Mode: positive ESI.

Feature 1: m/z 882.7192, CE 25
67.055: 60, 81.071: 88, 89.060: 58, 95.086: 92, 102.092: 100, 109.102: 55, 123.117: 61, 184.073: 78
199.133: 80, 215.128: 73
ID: By mass alone: 109.102 C8H13+, 102.092 C5H12NO+, 95.086 C7H11+, 89.060 C4H9O2+, 81.071 C6H9+, 67.055 C5H7+. Commonly read as 89.060 (polyethylene glycol unit), though other structures fit.

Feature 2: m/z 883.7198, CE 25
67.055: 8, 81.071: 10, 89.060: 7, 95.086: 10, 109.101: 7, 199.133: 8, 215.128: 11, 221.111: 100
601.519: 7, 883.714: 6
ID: By mass alone: 109.101 C8H13+, 95.086 C7H11+, 89.060 C4H9O2+, 81.071 C6H9+, 67.055 C5H7+.

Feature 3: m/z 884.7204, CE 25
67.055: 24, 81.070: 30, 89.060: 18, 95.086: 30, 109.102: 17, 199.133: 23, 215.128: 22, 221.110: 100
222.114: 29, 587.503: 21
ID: By mass alone: 109.102 C8H13+, 95.086 C7H11+, 89.060 C4H9O2+, 81.070 C6H9+, 67.055 C5H7+. Commonly read as 89.060 (polyethylene glycol unit), though other structures fit.

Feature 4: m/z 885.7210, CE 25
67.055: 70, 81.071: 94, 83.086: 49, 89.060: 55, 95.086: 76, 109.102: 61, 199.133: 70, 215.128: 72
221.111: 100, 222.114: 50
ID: By mass alone: 109.102 C8H13+, 95.086 C7H11+, 89.060 C4H9O2+, 83.086 C6H11+, 81.071 C6H9+, 67.055 C5H7+. Commonly read as 89.060 (polyethylene glycol unit), though other structures fit.

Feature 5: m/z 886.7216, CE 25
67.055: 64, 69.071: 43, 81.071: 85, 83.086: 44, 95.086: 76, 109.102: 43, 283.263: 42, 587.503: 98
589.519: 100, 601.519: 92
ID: By mass alone: 109.102 C8H13+, 95.086 C7H11+, 83.086 C6H11+, 81.071 C6H9+, 69.071 C5H9+, 67.055 C5H7+.

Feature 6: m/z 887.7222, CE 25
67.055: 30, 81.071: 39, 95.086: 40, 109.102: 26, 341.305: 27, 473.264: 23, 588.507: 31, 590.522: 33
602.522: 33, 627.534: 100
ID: By mass alone: 109.102 C8H13+, 95.086 C7H11+, 81.071 C6H9+, 67.055 C5H7+.

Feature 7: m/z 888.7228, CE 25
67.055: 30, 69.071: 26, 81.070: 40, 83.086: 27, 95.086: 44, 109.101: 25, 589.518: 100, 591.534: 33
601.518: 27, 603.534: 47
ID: By mass alone: 109.101 C8H13+, 95.086 C7H11+, 83.086 C6H11+, 81.070 C6H9+, 69.071 C5H9+, 67.055 C5H7+.

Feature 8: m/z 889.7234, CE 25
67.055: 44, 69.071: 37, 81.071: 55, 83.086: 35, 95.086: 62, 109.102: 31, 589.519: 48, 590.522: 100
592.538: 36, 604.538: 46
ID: By mass alone: 109.102 C8H13+, 95.086 C7H11+, 83.086 C6H11+, 81.071 C6H9+, 69.071 C5H9+, 67.055 C5H7+.

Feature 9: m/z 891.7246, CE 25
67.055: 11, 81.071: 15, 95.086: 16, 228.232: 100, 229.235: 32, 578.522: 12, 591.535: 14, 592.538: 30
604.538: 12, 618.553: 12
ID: By mass alone: 95.086 C7H11+, 81.071 C6H9+, 67.055 C5H7+.

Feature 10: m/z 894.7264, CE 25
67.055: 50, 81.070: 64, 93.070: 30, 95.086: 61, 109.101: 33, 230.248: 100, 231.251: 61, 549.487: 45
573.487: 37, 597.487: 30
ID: By mass alone: 109.101 C8H13+, 95.086 C7H11+, 93.070 C7H9+, 81.070 C6H9+, 67.055 C5H7+.

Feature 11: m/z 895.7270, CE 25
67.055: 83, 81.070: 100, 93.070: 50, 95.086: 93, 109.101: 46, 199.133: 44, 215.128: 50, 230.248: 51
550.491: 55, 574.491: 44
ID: By mass alone: 95.086 C7H11+, 93.070 C7H9+, 81.070 C6H9+, 67.055 C5H7+.

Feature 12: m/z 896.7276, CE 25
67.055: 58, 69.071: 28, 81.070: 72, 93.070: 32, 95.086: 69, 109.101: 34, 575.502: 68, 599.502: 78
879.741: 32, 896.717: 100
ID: By mass alone: 95.086 C7H11+, 93.070 C7H9+, 81.070 C6H9+, 69.071 C5H9+, 67.055 C5H7+.

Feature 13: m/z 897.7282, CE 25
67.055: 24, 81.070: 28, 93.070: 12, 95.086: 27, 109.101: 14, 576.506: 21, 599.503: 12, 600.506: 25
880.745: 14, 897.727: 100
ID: By mass alone: 95.086 C7H11+, 93.070 C7H9+, 81.070 C6H9+, 67.055 C5H7+.

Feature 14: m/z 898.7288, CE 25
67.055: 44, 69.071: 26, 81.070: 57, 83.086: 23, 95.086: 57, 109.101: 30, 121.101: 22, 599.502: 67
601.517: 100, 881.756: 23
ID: By mass alone: 95.086 C7H11+, 83.086 C6H11+, 81.070 C6H9+, 69.071 C5H9+, 67.055 C5H7+.

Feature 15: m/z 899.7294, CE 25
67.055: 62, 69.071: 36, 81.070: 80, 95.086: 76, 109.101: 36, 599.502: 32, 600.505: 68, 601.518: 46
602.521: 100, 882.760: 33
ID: By mass alone: 95.086 C7H11+, 81.070 C6H9+, 69.071 C5H9+, 67.055 C5H7+.

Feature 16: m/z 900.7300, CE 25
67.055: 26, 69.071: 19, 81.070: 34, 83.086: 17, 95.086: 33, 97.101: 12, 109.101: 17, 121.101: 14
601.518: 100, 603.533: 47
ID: By mass alone: 97.101 C7H13+, 95.086 C7H11+, 83.086 C6H11+, 81.070 C6H9+, 69.071 C5H9+, 67.055 C5H7+.

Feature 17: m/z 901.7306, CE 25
67.055: 37 [C5H7+], 69.071: 27 [C5H9+], 81.070: 45 [C6H9+], 83.086: 25 [C6H11+], 95.086: 46 [C7H11+], 109.101: 23 [C8H13+], 601.518: 47, 602.521: 100
603.533: 22, 604.537: 46
ID: Best ion formula, uncertain: C57H98NaO6+. (p = 0.59).

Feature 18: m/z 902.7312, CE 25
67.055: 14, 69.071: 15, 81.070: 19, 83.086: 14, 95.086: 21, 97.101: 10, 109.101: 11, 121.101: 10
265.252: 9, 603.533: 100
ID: By mass alone: 97.101 C7H13+, 95.086 C7H11+, 83.086 C6H11+, 81.070 C6H9+, 69.071 C5H9+, 67.055 C5H7+.

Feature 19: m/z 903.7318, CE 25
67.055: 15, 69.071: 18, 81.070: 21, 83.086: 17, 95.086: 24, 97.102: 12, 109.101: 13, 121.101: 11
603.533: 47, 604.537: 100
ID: By mass alone: 97.102 C7H13+, 95.086 C7H11+, 83.086 C6H11+, 81.070 C6H9+, 69.071 C5H9+, 67.055 C5H7+.

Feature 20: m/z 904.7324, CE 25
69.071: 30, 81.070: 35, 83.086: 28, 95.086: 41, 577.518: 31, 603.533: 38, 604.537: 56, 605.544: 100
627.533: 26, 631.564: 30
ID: By mass alone: 95.086 C7H11+, 83.086 C6H11+, 81.070 C6H9+, 69.071 C5H9+.

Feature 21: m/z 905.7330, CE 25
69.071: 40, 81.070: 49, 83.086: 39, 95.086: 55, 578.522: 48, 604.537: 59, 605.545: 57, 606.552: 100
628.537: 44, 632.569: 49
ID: By mass alone: 95.086 C7H11+, 83.086 C6H11+, 81.070 C6H9+, 69.071 C5H9+.

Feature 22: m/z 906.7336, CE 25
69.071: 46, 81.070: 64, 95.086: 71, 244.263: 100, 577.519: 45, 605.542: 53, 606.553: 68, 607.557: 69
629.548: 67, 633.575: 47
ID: By mass alone: 95.086 C7H11+, 81.070 C6H9+, 69.071 C5H9+.

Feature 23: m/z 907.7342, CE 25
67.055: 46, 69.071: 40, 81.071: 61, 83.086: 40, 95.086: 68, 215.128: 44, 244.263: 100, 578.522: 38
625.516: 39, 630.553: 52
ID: By mass alone: 95.086 C7H11+, 83.086 C6H11+, 81.071 C6H9+, 69.071 C5H9+, 67.055 C5H7+.

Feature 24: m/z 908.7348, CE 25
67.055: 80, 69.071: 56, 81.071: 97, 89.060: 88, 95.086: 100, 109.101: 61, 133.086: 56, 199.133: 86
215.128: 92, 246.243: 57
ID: By mass alone: 109.101 C8H13+, 95.086 C7H11+, 89.060 C4H9O2+, 81.071 C6H9+, 69.071 C5H9+, 67.055 C5H7+. Commonly read as 89.060 (polyethylene glycol unit), though other structures fit.

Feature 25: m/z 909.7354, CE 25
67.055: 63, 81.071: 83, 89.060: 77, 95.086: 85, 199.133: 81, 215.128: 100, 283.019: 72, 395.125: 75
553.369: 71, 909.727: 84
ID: By mass alone: 95.086 C7H11+, 89.060 C4H9O2+, 81.071 C6H9+, 67.055 C5H7+. Commonly read as 89.060 (polyethylene glycol unit), though other structures fit.

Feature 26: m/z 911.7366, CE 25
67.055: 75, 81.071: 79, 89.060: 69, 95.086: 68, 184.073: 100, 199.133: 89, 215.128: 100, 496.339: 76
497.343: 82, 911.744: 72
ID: By mass alone: 95.086 C7H11+, 89.060 C4H9O2+, 81.071 C6H9+, 67.055 C5H7+. Commonly read as 89.060 (polyethylene glycol unit), though other structures fit.

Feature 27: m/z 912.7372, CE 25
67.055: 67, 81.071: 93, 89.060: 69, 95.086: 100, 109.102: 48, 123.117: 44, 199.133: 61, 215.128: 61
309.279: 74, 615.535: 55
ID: By mass alone: 109.102 C8H13+, 95.086 C7H11+, 89.060 C4H9O2+, 81.071 C6H9+, 67.055 C5H7+. Commonly read as 89.060 (polyethylene glycol unit), though other structures fit.

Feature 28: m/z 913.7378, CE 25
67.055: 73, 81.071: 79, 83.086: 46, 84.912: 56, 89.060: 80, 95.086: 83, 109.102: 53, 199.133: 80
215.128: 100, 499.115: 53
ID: By mass alone: 109.102 C8H13+, 95.086 C7H11+, 89.060 C4H9O2+, 83.086 C6H11+, 81.071 C6H9+, 67.055 C5H7+. Commonly read as 89.060 (polyethylene glycol unit), though other structures fit.

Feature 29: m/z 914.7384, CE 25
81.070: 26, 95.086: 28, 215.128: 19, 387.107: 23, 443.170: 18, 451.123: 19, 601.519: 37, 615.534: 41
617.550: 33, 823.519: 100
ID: By mass alone: 81.070 C6H9+.

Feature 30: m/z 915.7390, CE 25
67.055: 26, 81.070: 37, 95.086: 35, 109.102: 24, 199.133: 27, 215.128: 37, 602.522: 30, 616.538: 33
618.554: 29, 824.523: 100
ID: By mass alone: 109.102 C8H13+, 95.086 C7H11+, 81.070 C6H9+, 67.055 C5H7+.

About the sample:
Sample origin: Mus musculus
Instrument: Thermo Q Exactive Plus Orbitrap
Study design: Mice were orally gavaged weekly for 12 weeks with 50 nm nanoplastic or 500 nm microplastic polystyrene particles, or PBS as control. Liver lipidomics was used to assess changes in hepatic lipid metabolism after particle ingestion.
Time: 12 weeks
Material: liver
Treatment: vehicle (PBS)
Sample: chromatography: None (Direct infusion); sample source: Liver
Project: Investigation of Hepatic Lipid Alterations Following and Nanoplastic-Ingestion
